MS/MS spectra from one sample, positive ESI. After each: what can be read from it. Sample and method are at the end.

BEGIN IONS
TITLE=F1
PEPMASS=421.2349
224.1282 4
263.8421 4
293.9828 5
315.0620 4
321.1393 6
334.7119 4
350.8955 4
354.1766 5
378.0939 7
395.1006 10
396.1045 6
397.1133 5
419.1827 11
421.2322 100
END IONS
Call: Best ion formula, uncertain: C18H39NaO7P+. A better scan would help confirm this. Retention time: 15.1 min.

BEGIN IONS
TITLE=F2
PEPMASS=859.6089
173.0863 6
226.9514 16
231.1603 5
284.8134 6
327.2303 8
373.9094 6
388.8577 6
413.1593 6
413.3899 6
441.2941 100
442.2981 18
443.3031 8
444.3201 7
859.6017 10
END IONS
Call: The ion is C52H84NaO8+. A better scan would help confirm this. Retention time: 18.8 min.

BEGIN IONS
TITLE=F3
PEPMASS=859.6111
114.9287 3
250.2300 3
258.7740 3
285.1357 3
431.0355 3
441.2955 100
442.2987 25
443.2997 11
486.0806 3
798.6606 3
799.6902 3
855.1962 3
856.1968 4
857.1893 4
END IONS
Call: The ion is C52H84NaO8+. Retention time: 18.8 min.

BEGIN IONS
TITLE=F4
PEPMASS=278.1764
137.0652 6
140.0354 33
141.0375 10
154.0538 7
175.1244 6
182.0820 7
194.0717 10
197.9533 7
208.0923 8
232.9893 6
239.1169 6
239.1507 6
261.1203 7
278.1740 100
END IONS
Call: Best ion formula, uncertain: C16H24NO3+. Retention time: 19.1 min.

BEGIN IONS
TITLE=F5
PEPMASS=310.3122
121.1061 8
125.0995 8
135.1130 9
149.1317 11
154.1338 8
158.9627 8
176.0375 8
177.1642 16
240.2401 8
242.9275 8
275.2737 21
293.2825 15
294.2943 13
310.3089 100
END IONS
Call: A weak lead: FA 20:1 amide, C20H39NO, [M+H]+. Retention time: 19.2 min.

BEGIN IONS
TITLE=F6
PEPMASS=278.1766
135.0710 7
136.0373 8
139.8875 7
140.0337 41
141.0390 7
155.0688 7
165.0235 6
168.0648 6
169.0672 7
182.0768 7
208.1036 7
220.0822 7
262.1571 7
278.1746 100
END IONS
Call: Best ion formula, uncertain: C16H24NO3+. Retention time: 18.0 min.

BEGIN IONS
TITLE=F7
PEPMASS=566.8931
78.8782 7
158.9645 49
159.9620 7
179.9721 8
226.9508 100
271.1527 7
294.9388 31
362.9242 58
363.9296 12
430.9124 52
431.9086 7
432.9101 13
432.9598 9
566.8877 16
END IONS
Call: Likely inorganic or metal-containing ion. Retention time: 19.9 min.

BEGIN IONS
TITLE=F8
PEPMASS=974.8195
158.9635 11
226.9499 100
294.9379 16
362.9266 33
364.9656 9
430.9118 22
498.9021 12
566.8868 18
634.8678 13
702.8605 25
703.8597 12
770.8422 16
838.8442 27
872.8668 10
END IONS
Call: Best ion formula, uncertain: C63H108NO6+. Much of the strong signal is not assigned to this ion. Retention time: 20.0 min.

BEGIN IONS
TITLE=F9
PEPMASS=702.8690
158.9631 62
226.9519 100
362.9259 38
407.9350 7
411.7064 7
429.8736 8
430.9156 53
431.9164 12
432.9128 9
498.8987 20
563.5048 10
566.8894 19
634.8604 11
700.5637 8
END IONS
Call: Likely salt cluster ion: C10H6O16F6Na9+. Retention time: 19.8 min.

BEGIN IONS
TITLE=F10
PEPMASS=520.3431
96.0903 7
104.1061 16 C5H14NO+
155.0120 8
166.0614 8
184.0721 65 C9H12O4+•
195.0076 6
239.1634 7 C14H23O3+
258.1126 7 C15H16NO3+
307.7776 7
318.8748 7
434.9010 7
466.7901 7
502.3277 20 C26H49NO6P+
520.3382 100 C26H51NO7P+ (precursor)
END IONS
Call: A weak lead: LPC 18:2, C26H50NO7P, [M+H]+. Retention time: 13.9 min.

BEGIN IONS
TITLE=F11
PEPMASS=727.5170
357.2389 17
358.2390 9
375.2498 100 C21H36NaO4+
376.2505 25
377.2528 5
END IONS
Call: Best ion formula, uncertain: C42H72NaO8+. Retention time: 16.8 min.

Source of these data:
Organism listed for the study: Microbial and fungal isolates from lichen
MS platform: maXis
Material: agar culture extract
Dataset: Lichen isolates
